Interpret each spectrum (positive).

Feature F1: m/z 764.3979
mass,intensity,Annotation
70.0654,100,C4H8N+
72.0811,31,C4H10N+
86.0965,27,C5H12N+
125.0709,38,C6H9N2O+
136.0757,48,C8H10NO+
159.0915,34,C10H11N2+
171.1494,22,C9H19N2O+
187.1078,12,C8H15N2O3+
199.1441,17,C10H19N2O2+
256.1454,29,C15H18N3O+
284.1392,43,C16H18N3O2+
289.1174,14,
385.1863,12,
403.1979,40,
Result: [M+H]+ of C39H53N7O9; probably CC(C)C(N)C(=O)NC(C(=O)NC(Cc1ccc(O)cc1)C(=O)N1CCCC1C(=O)NC(Cc1c[nH]c2ccccc12)C(=O)NC(C(=O)O)C(C)O)C(C)C or a near isomer. Likely class: Polypeptides. Estimated probability 0.77. Elutes at 196 s.
Possible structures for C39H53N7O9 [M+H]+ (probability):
CC(C)C(N)C(=O)NC(C(=O)NC(Cc1ccc(O)cc1)C(=O)N1CCCC1C(=O)NC(Cc1c[nH]c2ccccc12)C(=O)NC(C(=O)O)C(C)O)C(C)C 0.77
something else 0.23

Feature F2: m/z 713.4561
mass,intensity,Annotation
70.0654,14,C4H8N+
72.0810,37,C4H10N+
84.0445,10,C4H6NO+
86.0965,100,C5H12N+
101.0710,20,C4H9N2O+
131.1179,8,C6H15N2O+
143.1179,15,C7H15N2O+
157.1338,8,C8H17N2O+
171.1128,28,C8H15N2O2+
200.1029,15,C8H14N3O3+
242.1499,26,C11H20N3O3+
299.1709,14,
313.1866,16,
483.2923,12,C22H39N6O6+
Result: Ion formula probably C33H61N8O9+. Estimated probability 0.53. Elutes at 197 s.

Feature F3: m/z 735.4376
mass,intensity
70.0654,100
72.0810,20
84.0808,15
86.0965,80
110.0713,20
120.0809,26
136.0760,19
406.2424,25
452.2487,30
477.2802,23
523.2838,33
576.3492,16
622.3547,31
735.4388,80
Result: Low-mass fragments fit 136.0760 C8H10NO+, 120.0809 C8H10N+, 110.0713 C5H8N3+, 86.0965 C5H12N+, 84.0808 C5H10N+, 72.0810 C4H10N+, 70.0654 C4H8N+. Possible markers: 136.0760 (tyrosine immonium), 120.0809 (phenylalanine immonium), 110.0713 (histidine immonium). Elutes at 197 s.

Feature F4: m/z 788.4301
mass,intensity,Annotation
70.0654,47,C4H8N+
84.0445,18,C4H6NO+
86.0965,100,C5H12N+
101.0710,39,C4H9N2O+
120.0807,15,C8H10N+
143.1179,14,C7H15N2O+
169.1336,39,C9H17N2O+
197.1284,29,C10H17N2O2+
231.1129,23,C13H15N2O2+
242.1499,29,C11H20N3O3+
272.1603,37,C12H22N3O4+
276.1337,15,C14H18N3O3+
419.2287,13,
517.2764,12,
Result: Likely formula C37H57N9O10 ([M+H]+, ion C37H58N9O10+). Likely class: Polypeptides. Estimated probability 0.80. Elutes at 198 s.

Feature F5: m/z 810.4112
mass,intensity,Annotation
70.0654,98,C4H8N+
72.0810,33,C4H10N+
86.0965,82,C5H12N+
110.0715,18,C5H8N3+
120.0807,27,C8H10N+
129.1024,16,
136.0754,15,C8H10NO+
173.0924,17,C7H13N2O3+
183.1494,18,C10H19N2O+
211.1452,14,
236.1373,16,
364.1959,100,
511.2637,74,
810.4135,62,C37H57N9NaO10+ precursor
Result: Likely formula C37H57N9O10 ([M+Na]+, ion C37H57N9NaO10+). Another ion of the same compound would help confirm this. Estimated probability 0.75. Elutes at 198 s.

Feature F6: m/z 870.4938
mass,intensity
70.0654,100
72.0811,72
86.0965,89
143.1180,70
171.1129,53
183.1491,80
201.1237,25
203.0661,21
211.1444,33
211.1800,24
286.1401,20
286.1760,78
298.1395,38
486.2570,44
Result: Low-mass fragments fit 171.1129 C8H15N2O2+, 143.1180 C7H15N2O+, 86.0965 C5H12N+, 72.0811 C4H10N+, 70.0654 C4H8N+. Possible markers: 86.0965 (leucine or isoleucine immonium), 70.0654 (proline immonium). Elutes at 198 s.

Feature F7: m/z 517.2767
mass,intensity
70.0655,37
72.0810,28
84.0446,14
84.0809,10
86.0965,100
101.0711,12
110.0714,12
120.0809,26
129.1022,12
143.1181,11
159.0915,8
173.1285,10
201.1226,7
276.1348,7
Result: Low-mass fragments fit 173.1285 C8H17N2O2+, 159.0915 C10H11N2+, 143.1181 C7H15N2O+, 120.0809 C8H10N+, 110.0714 C5H8N3+, 101.0711 C4H9N2O+, 86.0965 C5H12N+, 84.0809 C5H10N+, 84.0446 C4H6NO+, 72.0810 C4H10N+, 70.0655 C4H8N+. Possible markers: 120.0809 (phenylalanine immonium), 86.0965 (leucine or isoleucine immonium), 70.0655 (proline immonium). Tentative formulas, best first: C25H37N6O6+ 0.12. Elutes at 200 s.

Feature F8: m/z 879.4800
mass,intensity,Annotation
70.0654,44,C4H8N+
72.0810,82,C4H10N+
86.0965,100,C5H12N+
110.0713,14,C5H8N3+
120.0808,18,C8H10N+
136.0760,27,C8H10NO+
143.0813,21,C6H11N2O2+
171.1130,12,C8H15N2O2+
185.1648,20,C10H21N2O+
197.1282,23,C10H17N2O2+
215.1392,12,C10H19N2O3+
242.1496,29,C11H20N3O3+
243.1346,24,
249.1601,12,C14H21N2O2+
Result: Ion formula probably C41H67N8O13+. Estimated probability 0.59. Elutes at 200 s.

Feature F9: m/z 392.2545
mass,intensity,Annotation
70.0654,12,C4H8N+
72.0810,4,
84.0810,3,
86.0965,100,C5H12N+
87.0999,3,
110.0711,3,
120.0808,66,C8H10N+
121.0841,3,
199.1806,14,C11H23N2O+
227.1756,4,
233.1649,36,C14H21N2O+
234.1676,2,
261.1592,8,C15H21N2O2+
279.1703,5,C15H23N2O3+
Result: [M+H]+ of C21H33N3O4; a weak lead is Leu-Phe-Ile, CCC(C)C(NC(=O)C(Cc1ccccc1)NC(=O)C(N)CC(C)C)C(=O)O or something close to it. Estimated probability 0.53. Elutes at 201 s.
Possible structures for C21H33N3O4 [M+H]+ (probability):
Ile-Phe-Ile, CCC(C)C(N)C(=O)NC(Cc1ccccc1)C(=O)NC(C(=O)O)C(C)CC 0.09
Leu-Phe-Ile, CCC(C)C(NC(=O)C(Cc1ccccc1)NC(=O)C(N)CC(C)C)C(=O)O 0.07
Leu-Phe-Leu, CC(C)CC(N)C(=O)NC(Cc1ccccc1)C(=O)NC(CC(C)C)C(=O)O 0.05
Ile-Phe-Leu, CCC(C)C(N)C(=O)NC(Cc1ccccc1)C(=O)NC(CC(C)C)C(=O)O 0.03
something else 0.76

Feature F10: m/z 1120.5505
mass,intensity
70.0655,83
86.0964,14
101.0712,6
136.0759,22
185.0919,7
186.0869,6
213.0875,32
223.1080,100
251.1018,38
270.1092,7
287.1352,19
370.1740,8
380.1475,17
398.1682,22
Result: Low-mass fragments fit 136.0759 C8H10NO+, 101.0712 C4H9N2O+, 86.0964 C5H12N+, 70.0655 C4H8N+. Possible markers: 136.0759 (tyrosine immonium), 70.0655 (proline immonium). Elutes at 202 s.

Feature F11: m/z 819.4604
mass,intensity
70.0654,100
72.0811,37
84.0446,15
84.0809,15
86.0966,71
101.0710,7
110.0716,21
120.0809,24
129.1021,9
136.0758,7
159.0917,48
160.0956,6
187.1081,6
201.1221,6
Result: Low-mass fragments fit 159.0917 C10H11N2+, 136.0758 C8H10NO+, 120.0809 C8H10N+, 110.0716 C5H8N3+, 101.0710 C4H9N2O+, 86.0966 C5H12N+, 84.0809 C5H10N+, 84.0446 C4H6NO+, 72.0811 C4H10N+, 70.0654 C4H8N+. Possible markers: 159.0917 (tryptophan immonium), 120.0809 (phenylalanine immonium), 110.0716 (histidine immonium). Elutes at 202 s.

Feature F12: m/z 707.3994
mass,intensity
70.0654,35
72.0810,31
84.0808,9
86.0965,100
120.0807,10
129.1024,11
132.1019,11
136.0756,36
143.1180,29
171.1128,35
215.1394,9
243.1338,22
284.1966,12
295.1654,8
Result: Low-mass fragments fit 171.1128 C8H15N2O2+, 143.1180 C7H15N2O+, 136.0756 C8H10NO+, 132.1019 C6H14NO2+, 120.0807 C8H10N+, 86.0965 C5H12N+, 84.0808 C5H10N+, 72.0810 C4H10N+, 70.0654 C4H8N+. Possible markers: 136.0756 (tyrosine immonium), 86.0965 (leucine or isoleucine immonium), 70.0654 (proline immonium). Elutes at 203 s.

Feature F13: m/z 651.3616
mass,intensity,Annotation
70.0654,65,C4H8N+
72.0810,30,C4H10N+
86.0965,100,C5H12N+
110.0711,15,C5H8N3+
116.0704,16,C5H10NO2+
120.0808,34,C8H10N+
129.1021,16,
229.1543,14,C11H21N2O3+
264.1230,24,C14H18NO4+
311.1748,29,C19H23N2O2+
339.1724,13,C23H21N3+•
341.1849,24,C20H25N2O3+
359.1965,22,C20H27N2O4+
369.1812,15,C21H25N2O4+
Result: Ion formula probably C32H51N4O10+. Another ion of the same compound would help confirm this. Estimated probability 0.51. Elutes at 203 s.

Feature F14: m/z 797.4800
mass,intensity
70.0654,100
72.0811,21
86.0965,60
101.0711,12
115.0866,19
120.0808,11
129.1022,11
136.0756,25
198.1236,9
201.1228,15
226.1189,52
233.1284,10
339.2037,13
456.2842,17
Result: Low-mass fragments fit 136.0756 C8H10NO+, 120.0808 C8H10N+, 115.0866 C5H11N2O+, 101.0711 C4H9N2O+, 86.0965 C5H12N+, 72.0811 C4H10N+, 70.0654 C4H8N+. Possible markers: 136.0756 (tyrosine immonium), 86.0965 (leucine or isoleucine immonium), 70.0654 (proline immonium). Elutes at 203 s.

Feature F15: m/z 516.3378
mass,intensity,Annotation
70.0654,28,C4H8N+
72.0810,19,C4H10N+
74.0603,8,C3H8NO+
84.0809,8,C5H10N+
86.0965,100,C5H12N+
120.0807,17,C8H10N+
129.1023,8,
132.1019,8,C6H14NO2+
143.1179,24,C7H15N2O+
171.1129,17,C8H15N2O2+
173.1286,6,C8H17N2O2+
187.1438,9,C9H19N2O2+
215.1388,15,C10H19N2O3+
233.1488,11,C10H21N2O4+
Result: Likely formula C24H45N5O7 ([M+H]+, ion C24H46N5O7+). Likely class: Carboxylic acids and derivatives. Estimated probability 0.88. Elutes at 204 s.

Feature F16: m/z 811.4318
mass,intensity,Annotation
70.0654,100,C4H8N+
72.0811,42,C4H10N+
84.0444,10,C4H6NO+
84.0809,24,C5H10N+
86.0965,91,C5H12N+
110.0712,19,C5H8N3+
120.0808,28,C8H10N+
129.1022,10,
312.1671,27,
391.2331,9,
496.2510,36,
609.3433,16,
708.4049,17,C35H55N7NaO7+
811.4321,71,C38H60N8NaO10+ precursor
Result: Likely formula C38H60N8O10 ([M+Na]+, ion C38H60N8NaO10+). Likely class: Polypeptides. Another ion of the same compound would help confirm this. Estimated probability 0.90. Elutes at 204 s.

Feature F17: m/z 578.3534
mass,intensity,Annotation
70.0655,60,C4H8N+
72.0811,30,C4H10N+
84.0446,9,C4H6NO+
84.0809,18,C5H10N+
86.0965,100,C5H12N+
110.0712,16,C5H8N3+
120.0809,32,C8H10N+
129.1023,16,
136.0757,14,C8H10NO+
159.0918,9,C10H11N2+
324.1895,12,C14H27N3NaO4+
421.2437,18,
465.2694,16,
578.3531,49,C27H49N5NaO7+ precursor
Result: Likely formula C27H49N5O7 ([M+Na]+, ion C27H49N5NaO7+). Likely class: Polypeptides. Another ion of the same compound would help confirm this. Estimated probability 0.85. Elutes at 204 s.

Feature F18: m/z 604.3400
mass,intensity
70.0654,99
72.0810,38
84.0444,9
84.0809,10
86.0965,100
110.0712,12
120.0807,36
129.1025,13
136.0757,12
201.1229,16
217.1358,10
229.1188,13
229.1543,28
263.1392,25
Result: Low-mass fragments fit 136.0757 C8H10NO+, 120.0807 C8H10N+, 110.0712 C5H8N3+, 86.0965 C5H12N+, 84.0809 C5H10N+, 84.0444 C4H6NO+, 72.0810 C4H10N+, 70.0654 C4H8N+. Possible markers: 120.0807 (phenylalanine immonium), 86.0965 (leucine or isoleucine immonium), 70.0654 (proline immonium). Elutes at 205 s.

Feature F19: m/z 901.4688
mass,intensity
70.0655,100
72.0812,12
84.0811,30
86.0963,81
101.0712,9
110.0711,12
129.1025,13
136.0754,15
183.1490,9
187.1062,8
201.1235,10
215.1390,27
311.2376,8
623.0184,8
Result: Low-mass fragments fit 110.0711 C5H8N3+, 101.0712 C4H9N2O+, 86.0963 C5H12N+, 84.0811 C5H10N+, 72.0812 C4H10N+, 70.0655 C4H8N+. Possible markers: 86.0963 (leucine or isoleucine immonium), 84.0811 (lysine or pipecolate immonium), 70.0655 (proline immonium). Elutes at 206 s.

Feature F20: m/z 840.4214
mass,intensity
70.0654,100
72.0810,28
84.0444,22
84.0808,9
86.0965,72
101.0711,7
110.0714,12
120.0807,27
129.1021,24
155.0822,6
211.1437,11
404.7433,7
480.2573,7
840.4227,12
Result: Low-mass fragments fit 120.0807 C8H10N+, 110.0714 C5H8N3+, 101.0711 C4H9N2O+, 86.0965 C5H12N+, 84.0808 C5H10N+, 84.0444 C4H6NO+, 72.0810 C4H10N+, 70.0654 C4H8N+. Possible markers: 120.0807 (phenylalanine immonium), 86.0965 (leucine or isoleucine immonium), 84.0444 (glutamate or glutamine fragment). Elutes at 206 s.

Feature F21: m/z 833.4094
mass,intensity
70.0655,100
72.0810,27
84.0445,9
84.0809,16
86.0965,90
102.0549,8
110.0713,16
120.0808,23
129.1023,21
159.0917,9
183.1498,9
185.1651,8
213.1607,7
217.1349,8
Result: Low-mass fragments fit 159.0917 C10H11N2+, 120.0808 C8H10N+, 110.0713 C5H8N3+, 102.0549 C4H8NO2+, 86.0965 C5H12N+, 84.0809 C5H10N+, 84.0445 C4H6NO+, 72.0810 C4H10N+, 70.0655 C4H8N+. Possible markers: 120.0808 (phenylalanine immonium), 110.0713 (histidine immonium), 86.0965 (leucine or isoleucine immonium). Elutes at 207 s.

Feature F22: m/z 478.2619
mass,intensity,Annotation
70.0655,37,C4H8N+
72.0810,32,C4H10N+
86.0965,100,C5H12N+
120.0808,43,C8H10N+
126.0219,84,C2H8NO3S+
129.1024,17,
157.1014,16,C12H13+
159.1166,17,C12H15+
173.1297,16,
175.1115,24,C12H15O+
335.2370,40,C24H31O+
353.2473,46,C24H33O2+
460.2514,16,C26H38NO4S+ loss of H2O
478.2614,25,C26H40NO5S+ precursor
Result: Ion formula probably C26H40NO5S+. Likely class: Steroids and steroid derivatives. Estimated probability 0.86. Elutes at 207 s.

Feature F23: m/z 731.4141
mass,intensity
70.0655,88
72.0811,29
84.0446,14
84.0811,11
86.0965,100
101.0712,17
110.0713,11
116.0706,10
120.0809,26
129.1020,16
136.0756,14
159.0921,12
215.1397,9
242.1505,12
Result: Low-mass fragments fit 159.0921 C10H11N2+, 136.0756 C8H10NO+, 120.0809 C8H10N+, 116.0706 C5H10NO2+, 110.0713 C5H8N3+, 101.0712 C4H9N2O+, 86.0965 C5H12N+, 84.0811 C5H10N+, 84.0446 C4H6NO+, 72.0811 C4H10N+, 70.0655 C4H8N+. Possible markers: 120.0809 (phenylalanine immonium), 86.0965 (leucine or isoleucine immonium), 70.0655 (proline immonium). Elutes at 209 s.

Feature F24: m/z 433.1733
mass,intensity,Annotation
70.0655,22,C4H8N+
72.0811,12,C4H10N+
84.0445,3,C4H6NO+
84.0809,10,C5H10N+
86.0965,47,C5H12N+
87.0999,2,
99.0801,2,C6H11O+
110.0711,6,
120.0810,13,C8H10N+
129.1023,11,
130.0650,3,C9H8N+
141.1017,2,C7H13N2O+
169.1336,2,C9H17N2O+
433.1735,100,C23H26N2NaO5+ precursor
Result: Ion formula probably C23H26N2NaO5+. Estimated probability 0.70. Elutes at 210 s.

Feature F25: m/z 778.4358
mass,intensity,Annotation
70.0654,17,C4H8N+
72.0810,100,C4H10N+
86.0965,58,C5H12N+
115.0867,9,C5H11N2O+
132.1019,9,C6H14NO2+
136.0756,35,C8H10NO+
143.0816,24,C6H11N2O2+
185.1649,12,C10H21N2O+
197.1284,24,C10H17N2O2+
213.1598,11,C11H21N2O2+
215.1396,11,C10H19N2O3+
242.1499,51,C11H20N3O3+
243.1331,20,
295.1653,14,C15H23N2O4+
Result: Ion formula probably C37H60N7O11+. Estimated probability 0.60. Elutes at 211 s.

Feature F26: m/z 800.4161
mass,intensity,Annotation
70.0655,75,C4H8N+
72.0811,25,C4H10N+
84.0810,11,C5H10N+
86.0966,100,C5H12N+
110.0714,16,C5H8N3+
120.0809,12,C8H10N+
129.1024,11,
183.1491,15,C10H19N2O+
201.1227,10,C9H17N2O3+
285.1558,6,C12H21N4O4+
349.2221,13,
395.2266,6,
524.2703,6,
800.4159,13,C37H59N7NaO11+ precursor
Result: Ion formula probably C37H59N7NaO11+. Another ion of the same compound would help confirm this. Estimated probability 0.71. Elutes at 211 s.

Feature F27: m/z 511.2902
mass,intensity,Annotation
70.0654,85,C4H8N+
72.0811,48,C4H10N+
84.0446,11,C4H6NO+
84.0809,27,C5H10N+
86.0965,100,C5H12N+
110.0714,21,C5H8N3+
120.0808,51,C8H10N+
126.0220,6,
129.1020,16,
138.0528,11,C5H9NNaO2+
229.1546,18,C11H21N2O3+
301.1526,10,C15H22N2NaO3+
364.2210,10,C17H31N3NaO4+
511.2893,47,C26H40N4NaO5+ precursor
Result: Likely formula C26H40N4O5 ([M+Na]+, ion C26H40N4NaO5+). Likely class: Polypeptides. Another ion of the same compound would help confirm this. Estimated probability 0.88. Elutes at 212 s.

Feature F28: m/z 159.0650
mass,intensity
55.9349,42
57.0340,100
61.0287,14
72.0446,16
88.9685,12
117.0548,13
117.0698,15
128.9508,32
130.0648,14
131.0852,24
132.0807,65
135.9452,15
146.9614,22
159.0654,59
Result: Likely formula C7H10O4 ([M+H]+, ion C7H11O4+). Elutes at 214 s.

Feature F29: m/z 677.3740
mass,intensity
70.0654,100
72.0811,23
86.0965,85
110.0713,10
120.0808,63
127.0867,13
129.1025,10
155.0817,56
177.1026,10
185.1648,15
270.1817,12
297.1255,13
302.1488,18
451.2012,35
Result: Low-mass fragments fit 155.0817 C7H11N2O2+, 127.0867 C6H11N2O+, 120.0808 C8H10N+, 110.0713 C5H8N3+, 86.0965 C5H12N+, 72.0811 C4H10N+, 70.0654 C4H8N+. Possible markers: 120.0808 (phenylalanine immonium), 86.0965 (leucine or isoleucine immonium), 70.0654 (proline immonium). Elutes at 215 s.

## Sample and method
Organism or sample type: Mus musculus
Mass spectrometer: Q Exactive
Preparation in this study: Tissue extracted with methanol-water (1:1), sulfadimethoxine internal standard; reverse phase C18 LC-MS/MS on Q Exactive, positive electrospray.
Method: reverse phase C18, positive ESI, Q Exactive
Material: duodenum
Extract: methanol-water (1:1)
Study: ABX 3D Mouse Plates 1-16
Keywords: 3DMouse
MassIVE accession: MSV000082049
